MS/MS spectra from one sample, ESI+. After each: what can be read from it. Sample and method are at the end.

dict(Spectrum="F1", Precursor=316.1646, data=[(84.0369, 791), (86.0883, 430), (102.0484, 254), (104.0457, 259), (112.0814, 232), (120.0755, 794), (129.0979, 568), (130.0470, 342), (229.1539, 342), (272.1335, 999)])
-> Not annotated. RT 2.3 min.

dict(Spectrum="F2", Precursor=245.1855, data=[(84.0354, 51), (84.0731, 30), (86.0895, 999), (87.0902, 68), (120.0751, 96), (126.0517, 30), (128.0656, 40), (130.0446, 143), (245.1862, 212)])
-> Ion formula C12H25N2O3+; adduct and structure open. This scan alone may not settle the call. Much of the strong signal is not assigned to this ion. RT 2.1 min.

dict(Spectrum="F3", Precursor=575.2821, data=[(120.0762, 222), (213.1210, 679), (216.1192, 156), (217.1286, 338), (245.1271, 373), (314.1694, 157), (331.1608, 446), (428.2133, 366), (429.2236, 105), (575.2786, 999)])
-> Tentatively NC(=O)CCC(NC(=O)C1CCCN1C(=O)C1CCCN1C(=O)C(N)Cc1ccccc1)C(=O)NC(CO)C(=O)O or a related isomer (C27H38N6O8, [M+H]+). Class: Polypeptides. Confidence 0.52. RT 2.1 min.
Peak formulas, by exact mass: 120.0762 C3H10N3O2+; 213.1210 C8H15N5O2+•; 217.1286 C8H17N4O3+; 245.1271 C14H17N2O2+; 314.1694 C14H24N3O5+; 331.1608 C13H23N4O6+; 428.2133 C18H30N5O7+; 429.2236 C21H29N6O4+; 575.2786 precursor
Candidates for C27H38N6O8 [M+H]+, with the chance of each: NC(=O)CCC(NC(=O)C1CCCN1C(=O)C1CCCN1C(=O)C(N)Cc1ccccc1)C(=O)NC(CO)C(=O)O, p=41%; not listed, p=59%

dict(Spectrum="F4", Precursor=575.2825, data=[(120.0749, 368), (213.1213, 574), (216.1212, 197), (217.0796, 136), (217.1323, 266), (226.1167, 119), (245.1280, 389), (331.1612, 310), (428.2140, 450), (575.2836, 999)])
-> Likely NC(=O)CCC(NC(=O)C1CCCN1C(=O)C1CCCN1C(=O)C(N)Cc1ccccc1)C(=O)NC(CO)C(=O)O or a close isomer (C27H38N6O8, [M+H]+). Class: Polypeptides. Confidence 0.71. RT 2.1 min.
Peak formulas, by exact mass: 217.1323 C13H17N2O+; 245.1280 C14H17N2O2+; 331.1612 C13H23N4O6+
Candidates for C27H38N6O8 [M+H]+, with the chance of each: NC(=O)CCC(NC(=O)C1CCCN1C(=O)C1CCCN1C(=O)C(N)Cc1ccccc1)C(=O)NC(CO)C(=O)O, p=71%; not listed, p=29%

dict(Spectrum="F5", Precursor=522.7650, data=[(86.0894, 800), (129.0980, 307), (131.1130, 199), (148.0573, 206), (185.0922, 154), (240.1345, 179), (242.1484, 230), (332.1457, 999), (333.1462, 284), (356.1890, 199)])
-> No confident match or formula. RT 2.1 min.

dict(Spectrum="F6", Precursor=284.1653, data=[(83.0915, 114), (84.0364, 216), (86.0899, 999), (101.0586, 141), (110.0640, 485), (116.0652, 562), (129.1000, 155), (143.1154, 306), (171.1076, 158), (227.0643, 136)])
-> Best ion formula, uncertain: C18H22NO2+. This scan alone may not settle the call. Much of the strong signal is not assigned to this ion. RT 2.0 min.

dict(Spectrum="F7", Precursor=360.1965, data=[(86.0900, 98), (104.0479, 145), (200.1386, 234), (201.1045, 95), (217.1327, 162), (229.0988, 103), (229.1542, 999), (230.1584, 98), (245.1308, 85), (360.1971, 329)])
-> C16H30N3O4S+; most likely C16H29N3O4S as [M+H]+. No structure assigned. Confidence 0.90. RT 2.4 min.
Peak formulas, by exact mass: 200.1386 C9H18N3O2+; 201.1045 C9H17N2OS+; 217.1327 C13H17N2O+; 229.0988 C10H17N2O2S+; 229.1542 C11H21N2O3+; 245.1308 C11H21N2O2S+; 360.1971 precursor
Candidates for C16H29N3O4S [M+H]+, with the chance of each: Met-Pro-Ile, CCC(C)C(NC(=O)C1CCCN1C(=O)C(N)CCSC)C(=O)O, p=26%; Met-Pro-Leu, CSCCC(N)C(=O)N1CCCC1C(=O)NC(CC(C)C)C(=O)O, p=21%; not listed, p=53%

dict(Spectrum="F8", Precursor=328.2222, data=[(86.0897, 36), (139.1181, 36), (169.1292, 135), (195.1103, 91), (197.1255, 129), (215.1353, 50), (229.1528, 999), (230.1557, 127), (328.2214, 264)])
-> Tentatively Ile-Pro-Val, CCC(C)C(N)C(=O)N1CCCC1C(=O)NC(C(=O)O)C(C)C or a related isomer (C16H29N3O4, [M+H]+). This scan alone may not settle the call. Confidence 0.52. RT 2.3 min.
Peak formulas, by exact mass: 229.1528 C11H21N2O3+; 328.2214 precursor
Candidates for C16H29N3O4 [M+H]+, with the chance of each: Ile-Pro-Val, CCC(C)C(N)C(=O)N1CCCC1C(=O)NC(C(=O)O)C(C)C, p=25%; Leu-Pro-Val, CC(C)CC(N)C(=O)N1CCCC1C(=O)NC(C(=O)O)C(C)C, p=11%; not listed, p=64%

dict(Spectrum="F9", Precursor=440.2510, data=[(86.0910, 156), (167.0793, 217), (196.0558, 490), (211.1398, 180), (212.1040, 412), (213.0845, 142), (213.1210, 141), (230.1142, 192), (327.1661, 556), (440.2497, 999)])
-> C20H34N5O6+; most likely C20H33N5O6 as [M+H]+. No structure assigned. This scan alone may not settle the call. Confidence 0.90. RT 2.0 min.
Peak formulas, by exact mass: 196.0558 C4H10N3O6+; 211.1398 C6H19N4O4+; 213.0845 C7H11N5O3+•; 213.1210 C8H15N5O2+•; 327.1661 C14H23N4O5+; 440.2497 precursor
Candidates for C20H33N5O6 [M+H]+, with the chance of each: CCC(C)C(N)C(=O)N1CCCC1C(=O)NC(CC(N)=O)C(=O)N1CCCC1C(=O)O (in silico), p=6%; CC(C)CC(N)C(=O)N1CCCC1C(=O)NC(CC(N)=O)C(=O)N1CCCC1C(=O)O (in silico), p=4%; not listed, p=90%

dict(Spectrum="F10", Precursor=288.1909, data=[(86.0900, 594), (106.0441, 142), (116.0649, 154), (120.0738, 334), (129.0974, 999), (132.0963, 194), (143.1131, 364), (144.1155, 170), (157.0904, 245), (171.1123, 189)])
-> Best ion formula, uncertain: C13H26N3O4+. This scan alone may not settle the call. Much of the strong signal is not assigned to this ion. RT 2.1 min.

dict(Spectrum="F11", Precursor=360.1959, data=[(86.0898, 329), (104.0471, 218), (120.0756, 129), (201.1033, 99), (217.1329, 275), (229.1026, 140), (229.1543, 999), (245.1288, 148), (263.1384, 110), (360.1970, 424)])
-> C16H30N3O4S+; most likely C16H29N3O4S as [M+H]+. No structure assigned. This scan alone may not settle the call. Confidence 0.70. RT 2.4 min.
Peak formulas, by exact mass: 120.0756 C3H10N3O2+; 217.1329 C13H17N2O+; 229.1026 C15H17S+; 229.1543 C11H21N2O3+; 245.1288 C14H17N2O2+; 263.1384 C14H19N2O3+; 360.1970 precursor
Candidates for C16H29N3O4S [M+H]+, with the chance of each: Met-Pro-Ile, CCC(C)C(NC(=O)C1CCCN1C(=O)C(N)CCSC)C(=O)O, p=24%; Met-Pro-Leu, CSCCC(N)C(=O)N1CCCC1C(=O)NC(CC(C)C)C(=O)O, p=4%; CSCCC(N)C(=O)N1CCC(C(=O)NC(C(=O)O)C(C)C)CC1, p=3%; not listed, p=69%

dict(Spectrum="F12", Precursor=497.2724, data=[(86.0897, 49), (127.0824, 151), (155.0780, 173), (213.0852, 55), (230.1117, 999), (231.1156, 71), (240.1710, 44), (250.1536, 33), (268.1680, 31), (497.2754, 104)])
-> Tentatively CCC(C)C(NC(=O)C1CCCN1C(=O)CN)C(=O)N1CCCC1C(=O)NC(CC(N)=O)C(=O)O or a related isomer (C22H36N6O7, [M+H]+). Class: Polypeptides. Confidence 0.52. RT 2.1 min.
Peak formulas, by exact mass: 240.1710 C12H22N3O2+; 497.2754 precursor
Candidates for C22H36N6O7 [M+H]+, with the chance of each: CCC(C)C(NC(=O)C1CCCN1C(=O)CN)C(=O)N1CCCC1C(=O)NC(CC(N)=O)C(=O)O, p=30%; CC(C)CC(NC(=O)C1CCCN1C(=O)CN)C(=O)N1CCCC1C(=O)NC(CC(N)=O)C(=O)O (in silico), p=10%; not listed, p=60%

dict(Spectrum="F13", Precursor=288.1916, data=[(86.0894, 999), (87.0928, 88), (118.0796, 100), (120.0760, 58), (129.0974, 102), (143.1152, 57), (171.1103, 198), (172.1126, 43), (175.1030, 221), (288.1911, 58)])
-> Best ion formula, uncertain: C13H26N3O4+. This scan alone may not settle the call. Much of the strong signal is not assigned to this ion. RT 2.1 min.

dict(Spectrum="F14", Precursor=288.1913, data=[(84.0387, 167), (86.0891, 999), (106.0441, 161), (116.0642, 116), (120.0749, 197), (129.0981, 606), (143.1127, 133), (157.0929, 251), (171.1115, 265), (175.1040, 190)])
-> Best ion formula, uncertain: C13H26N3O4+. This scan alone may not settle the call. Much of the strong signal is not assigned to this ion. RT 2.1 min.

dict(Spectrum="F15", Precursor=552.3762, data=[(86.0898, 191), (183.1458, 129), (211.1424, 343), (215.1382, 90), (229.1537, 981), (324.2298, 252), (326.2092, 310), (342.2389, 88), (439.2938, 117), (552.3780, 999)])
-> C28H50N5O6+; most likely C28H49N5O6 as [M+H]+. No structure assigned. Class: Carboxylic acids and derivatives. Confidence 0.87. RT 2.8 min.
Peak formulas, by exact mass: 211.1424 C11H19N2O2+; 215.1382 C10H19N2O3+; 229.1537 C11H21N2O3+; 324.2298 C19H32O4+•; 326.2092 C18H30O5+•; 342.2389 C17H32N3O4+; 439.2938 C27H39N2O3+; 552.3780 precursor
Candidates for C28H49N5O6 [M+H]+, with the chance of each: CCC(C)C(N)C(=O)N1CCCC1C(=O)NC(C(=O)N1CCCC1C(=O)NC(C(=O)O)C(C)CC)C(C)CC (in silico), p=15%; CC(C)CC(N)C(=O)N1CCCC1C(=O)NC(CC(C)C)C(=O)N1CCCC1C(=O)NC(CC(C)C)C(=O)O, p=5%; not listed, p=80%

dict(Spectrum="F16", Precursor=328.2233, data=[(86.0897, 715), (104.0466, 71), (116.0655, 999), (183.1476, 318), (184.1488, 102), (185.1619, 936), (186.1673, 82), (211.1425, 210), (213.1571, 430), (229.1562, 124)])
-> Ion formula C16H30N3O4+; adduct and structure open. This scan alone may not settle the call. Much of the strong signal is not assigned to this ion. RT 2.1 min.

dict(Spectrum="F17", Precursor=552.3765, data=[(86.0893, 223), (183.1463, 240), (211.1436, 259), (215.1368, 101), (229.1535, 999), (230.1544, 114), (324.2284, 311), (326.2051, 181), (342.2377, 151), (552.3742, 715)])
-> C28H50N5O6+; most likely C28H49N5O6 as [M+H]+. No structure assigned. Class: Carboxylic acids and derivatives. Confidence 0.87. RT 2.8 min.
Peak formulas, by exact mass: 211.1436 C11H19N2O2+; 229.1535 C11H21N2O3+; 324.2284 C17H30N3O3+; 326.2051 C16H28N3O4+; 342.2377 C17H32N3O4+; 552.3742 precursor
Candidates for C28H49N5O6 [M+H]+, with the chance of each: CCC(C)C(N)C(=O)N1CCCC1C(=O)NC(C(=O)N1CCCC1C(=O)NC(C(=O)O)C(C)CC)C(C)CC (in silico), p=15%; CC(C)CC(N)C(=O)N1CCCC1C(=O)NC(CC(C)C)C(=O)N1CCCC1C(=O)NC(CC(C)C)C(=O)O, p=5%; not listed, p=80%

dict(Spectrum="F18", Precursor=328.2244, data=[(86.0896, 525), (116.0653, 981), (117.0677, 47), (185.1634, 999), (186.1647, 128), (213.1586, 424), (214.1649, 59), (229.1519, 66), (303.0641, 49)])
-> Ion formula C16H30N3O4+; adduct and structure open. This scan alone may not settle the call. Much of the strong signal is not assigned to this ion. RT 1.9 min.

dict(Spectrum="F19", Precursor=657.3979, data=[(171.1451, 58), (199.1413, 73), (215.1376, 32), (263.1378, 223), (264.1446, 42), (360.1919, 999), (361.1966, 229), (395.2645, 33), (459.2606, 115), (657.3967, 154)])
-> Likely CC(C)C(N)C(=O)NC(C(=O)NC(C(=O)N1CCCC1C(=O)N1CCCC1C(=O)NC(Cc1ccccc1)C(=O)O)C(C)C)C(C)C or a close isomer (C34H52N6O7, [M+H]+). Class: Polypeptides. Confidence 0.72. RT 2.7 min.
Peak formulas, by exact mass: 263.1378 C14H19N2O3+; 360.1919 C19H26N3O4+; 459.2606 C24H35N4O5+; 657.3967 precursor
Candidates for C34H52N6O7 [M+H]+, with the chance of each: CC(C)C(N)C(=O)NC(C(=O)NC(C(=O)N1CCCC1C(=O)N1CCCC1C(=O)NC(Cc1ccccc1)C(=O)O)C(C)C)C(C)C, p=72%; not listed, p=28%

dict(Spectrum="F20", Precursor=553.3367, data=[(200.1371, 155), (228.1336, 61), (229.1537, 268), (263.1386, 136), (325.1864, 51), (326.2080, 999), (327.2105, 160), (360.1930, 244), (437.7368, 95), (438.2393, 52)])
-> Tentatively CCC(C)C(NC(=O)C(N)CC(N)=O)C(=O)N1CCCC1C(=O)N1CCCC1C(=O)NC(CC(C)C)C(=O)O or a related isomer (C26H44N6O7, [M+H]+). Class: Polypeptides. Confidence 0.52. RT 2.6 min.
Peak formulas, by exact mass: 228.1336 C10H18N3O3+; 229.1537 C11H21N2O3+; 263.1386 C14H19N2O3+; 325.1864 C15H25N4O4+; 438.2393 C25H32N3O4+
Candidates for C26H44N6O7 [M+H]+, with the chance of each: CCC(C)C(NC(=O)C(N)CC(N)=O)C(=O)N1CCCC1C(=O)N1CCCC1C(=O)NC(CC(C)C)C(=O)O, p=36%; CCC(C)C(NC(=O)C1CCCN1C(=O)C1CCCN1C(=O)C(NC(=O)C(N)CC(N)=O)C(C)CC)C(=O)O (in silico), p=5%; CC(C)CC(NC(=O)C1CCCN1C(=O)C1CCCN1C(=O)C(NC(=O)C(N)CCC(N)=O)C(C)C)C(=O)O (in silico), p=3%; not listed, p=56%

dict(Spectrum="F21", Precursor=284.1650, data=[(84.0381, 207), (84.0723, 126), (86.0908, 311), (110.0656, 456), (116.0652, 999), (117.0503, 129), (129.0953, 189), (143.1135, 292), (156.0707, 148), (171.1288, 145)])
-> Best ion formula, uncertain: C18H22NO2+. This scan alone may not settle the call. Much of the strong signal is not assigned to this ion. RT 1.9 min.

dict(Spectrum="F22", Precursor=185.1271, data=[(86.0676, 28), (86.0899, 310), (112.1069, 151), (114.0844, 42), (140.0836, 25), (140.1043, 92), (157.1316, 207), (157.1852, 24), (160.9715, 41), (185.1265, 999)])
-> Best ion formula, uncertain: C9H17N2O2+. This scan alone may not settle the call. RT 1.9 min.

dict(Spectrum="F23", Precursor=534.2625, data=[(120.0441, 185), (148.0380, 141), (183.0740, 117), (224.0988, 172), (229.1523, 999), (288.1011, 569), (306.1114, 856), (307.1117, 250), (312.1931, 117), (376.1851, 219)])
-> Ranked ion formulas (unconfirmed): C27H40N3O6S+ 0.08. RT 1.9 min.

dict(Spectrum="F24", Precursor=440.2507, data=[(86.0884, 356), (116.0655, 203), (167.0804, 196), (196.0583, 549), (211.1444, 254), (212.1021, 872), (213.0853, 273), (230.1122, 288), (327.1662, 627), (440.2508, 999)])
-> Best ion formula, uncertain: C20H34N5O6+. Confidence 0.51. RT 2.1 min.
Peak formulas, by exact mass: 167.0804 C8H11N2O2+; 196.0583 C7H8N4O3+•; 211.1444 C11H19N2O2+; 212.1021 C9H14N3O3+; 213.0853 C9H13N2O4+; 230.1122 C9H16N3O4+; 327.1662 C14H23N4O5+; 440.2508 precursor
Candidates for C20H33N5O6 [M+H]+, with the chance of each: CCC(C)C(N)C(=O)N1CCCC1C(=O)NC(CC(N)=O)C(=O)N1CCCC1C(=O)O (in silico), p=5%; CC(C)CC(NC(=O)C(NC(=O)O)C(C)C)C(=O)NC(CC1CCNC1=O)C(O)C#N, p=3%; CC(C)CC(N)C(=O)N1CCCC1C(=O)NC(CC(N)=O)C(=O)N1CCCC1C(=O)O (in silico), p=3%; not listed, p=89%

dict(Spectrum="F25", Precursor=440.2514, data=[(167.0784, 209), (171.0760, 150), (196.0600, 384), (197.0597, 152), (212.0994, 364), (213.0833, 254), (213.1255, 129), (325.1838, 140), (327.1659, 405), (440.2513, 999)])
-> C20H34N5O6+; most likely C20H33N5O6 as [M+H]+. No structure assigned. This scan alone may not settle the call. Confidence 0.83. RT 2.1 min.
Peak formulas, by exact mass: 171.0760 C7H11N2O3+; 197.0597 C13H9O2+; 213.0833 C4H13N4O6+; 325.1838 C15H25N4O4+; 327.1659 C14H23N4O5+; 440.2513 precursor
Candidates for C20H33N5O6 [M+H]+, with the chance of each: CCC(C)C(N)C(=O)N1CCCC1C(=O)NC(CC(N)=O)C(=O)N1CCCC1C(=O)O (in silico), p=6%; CC(C)CC(N)C(=O)N1CCCC1C(=O)NC(CC(N)=O)C(=O)N1CCCC1C(=O)O (in silico), p=4%; not listed, p=90%

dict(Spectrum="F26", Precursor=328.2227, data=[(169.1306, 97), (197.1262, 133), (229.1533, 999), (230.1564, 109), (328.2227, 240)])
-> Tentatively Ile-Pro-Val, CCC(C)C(N)C(=O)N1CCCC1C(=O)NC(C(=O)O)C(C)C or a related isomer (C16H29N3O4, [M+H]+). This scan alone may not settle the call. Confidence 0.52. RT 2.3 min.
Peak formulas, by exact mass: 229.1533 C11H21N2O3+; 328.2227 precursor
Candidates for C16H29N3O4 [M+H]+, with the chance of each: Ile-Pro-Val, CCC(C)C(N)C(=O)N1CCCC1C(=O)NC(C(=O)O)C(C)C, p=25%; Leu-Pro-Val, CC(C)CC(N)C(=O)N1CCCC1C(=O)NC(C(=O)O)C(C)C, p=11%; not listed, p=64%

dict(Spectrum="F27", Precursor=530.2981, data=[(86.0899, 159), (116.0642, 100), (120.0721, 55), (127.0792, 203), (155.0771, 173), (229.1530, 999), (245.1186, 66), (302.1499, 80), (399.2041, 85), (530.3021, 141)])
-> C27H40N5O6+; most likely C27H39N5O6 as [M+H]+. No structure assigned. Class: Polypeptides. This scan alone may not settle the call. Confidence 0.93. RT 2.7 min.
Peak formulas, by exact mass: 229.1530 C11H21N2O3+; 302.1499 C16H20N3O3+
Candidates for C27H39N5O6 [M+H]+, with the chance of each: CCC(C)C(NC(=O)C1CCCN1C(=O)C(Cc1ccccc1)NC(=O)C1CCCN1C(=O)CN)C(=O)O, p=44%; CC(C)CC(NC(=O)C1CCCN1C(=O)C(Cc1ccccc1)NC(=O)C1CCCN1C(=O)CN)C(=O)O, p=19%; not listed, p=37%

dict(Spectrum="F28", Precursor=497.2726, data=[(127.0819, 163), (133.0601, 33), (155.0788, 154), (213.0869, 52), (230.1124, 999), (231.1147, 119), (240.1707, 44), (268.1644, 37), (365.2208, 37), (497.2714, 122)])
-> Tentatively CCC(C)C(NC(=O)C1CCCN1C(=O)CN)C(=O)N1CCCC1C(=O)NC(CC(N)=O)C(=O)O or a related isomer (C22H36N6O7, [M+H]+). Class: Polypeptides. Confidence 0.52. RT 2.0 min.
Peak formulas, by exact mass: 155.0788 C5H9N5O+•; 230.1124 C9H16N3O4+; 240.1707 C12H22N3O2+; 497.2714 precursor
Candidates for C22H36N6O7 [M+H]+, with the chance of each: CCC(C)C(NC(=O)C1CCCN1C(=O)CN)C(=O)N1CCCC1C(=O)NC(CC(N)=O)C(=O)O, p=30%; CC(C)CC(NC(=O)C1CCCN1C(=O)CN)C(=O)N1CCCC1C(=O)NC(CC(N)=O)C(=O)O (in silico), p=10%; not listed, p=60%

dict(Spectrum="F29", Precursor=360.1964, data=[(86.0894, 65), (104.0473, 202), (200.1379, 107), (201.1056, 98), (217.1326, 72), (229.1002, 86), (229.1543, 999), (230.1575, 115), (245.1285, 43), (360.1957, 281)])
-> C16H30N3O4S+; most likely C16H29N3O4S as [M+H]+. No structure assigned. Confidence 0.89. RT 2.4 min.
Peak formulas, by exact mass: 200.1379 C9H18N3O2+; 201.1056 C9H17N2OS+; 217.1326 C13H17N2O+; 229.1002 C10H17N2O2S+; 229.1543 C11H21N2O3+; 245.1285 C14H17N2O2+; 360.1957 precursor
Candidates for C16H29N3O4S [M+H]+, with the chance of each: Met-Pro-Ile, CCC(C)C(NC(=O)C1CCCN1C(=O)C(N)CCSC)C(=O)O, p=26%; Met-Pro-Leu, CSCCC(N)C(=O)N1CCCC1C(=O)NC(CC(C)C)C(=O)O, p=21%; not listed, p=53%

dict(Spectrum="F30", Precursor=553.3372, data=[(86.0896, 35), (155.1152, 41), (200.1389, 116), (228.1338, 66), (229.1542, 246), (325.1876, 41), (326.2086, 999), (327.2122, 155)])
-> Tentatively CCC(C)C(NC(=O)C(N)CC(N)=O)C(=O)N1CCCC1C(=O)N1CCCC1C(=O)NC(CC(C)C)C(=O)O or a related isomer (C26H44N6O7, [M+H]+). Class: Polypeptides. This scan alone may not settle the call. Confidence 0.52. RT 2.6 min.
Peak formulas, by exact mass: 200.1389 C9H18N3O2+; 228.1338 C10H18N3O3+; 229.1542 C11H21N2O3+
Candidates for C26H44N6O7 [M+H]+, with the chance of each: CCC(C)C(NC(=O)C(N)CC(N)=O)C(=O)N1CCCC1C(=O)N1CCCC1C(=O)NC(CC(C)C)C(=O)O, p=30%; CCC(C)C(NC(=O)C1CCCN1C(=O)C1CCCN1C(=O)C(NC(=O)C(N)CC(N)=O)C(C)CC)C(=O)O (in silico), p=9%; not listed, p=61%

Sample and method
Source given for the study: Homo sapiens
MS platform: maXis
Method: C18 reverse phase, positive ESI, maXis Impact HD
Medium: tryptic soy broth
Extract: SPE, 100% methanol elution
Strain: Neisseria mucosa C102
Material: culture supernatant
Setting: aerobic
Project: HMP cultures full set
Tags: bacteria, cultures, gut
